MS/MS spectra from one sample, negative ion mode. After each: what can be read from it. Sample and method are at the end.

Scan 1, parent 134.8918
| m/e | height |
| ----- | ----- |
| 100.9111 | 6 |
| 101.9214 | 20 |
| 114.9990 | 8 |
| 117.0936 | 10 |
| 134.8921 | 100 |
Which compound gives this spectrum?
Likely inorganic or metal-containing ion. This scan alone may not settle the call. Observed at 17.7 min. Energy setting: 8.

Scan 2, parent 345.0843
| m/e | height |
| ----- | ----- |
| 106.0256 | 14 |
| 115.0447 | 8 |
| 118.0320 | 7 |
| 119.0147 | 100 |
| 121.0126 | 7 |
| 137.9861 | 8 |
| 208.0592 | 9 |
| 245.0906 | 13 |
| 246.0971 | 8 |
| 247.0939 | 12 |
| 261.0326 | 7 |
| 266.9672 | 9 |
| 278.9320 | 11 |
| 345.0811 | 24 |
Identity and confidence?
Ranked ion formulas (unconfirmed): C12H17N4O6S- (score 0.12, explains 73%). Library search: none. Observed at 18.7 min. Energy setting: 25.

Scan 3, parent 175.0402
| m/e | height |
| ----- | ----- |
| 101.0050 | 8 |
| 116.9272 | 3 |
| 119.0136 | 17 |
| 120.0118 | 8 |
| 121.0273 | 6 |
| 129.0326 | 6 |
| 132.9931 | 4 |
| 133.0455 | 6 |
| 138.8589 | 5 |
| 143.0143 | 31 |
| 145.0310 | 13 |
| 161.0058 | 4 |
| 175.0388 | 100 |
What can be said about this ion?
Likely calcium adduct ion: CaC4H11N2O3-. This scan alone may not settle the call. Observed at 18.8 min. Energy setting: 12.

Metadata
Species: Homo sapiens
MS platform: Agilent 6550 QTOF
Clinical group: unexplained infertility
Method: HILIC negative mode
Material: follicular fluid
Run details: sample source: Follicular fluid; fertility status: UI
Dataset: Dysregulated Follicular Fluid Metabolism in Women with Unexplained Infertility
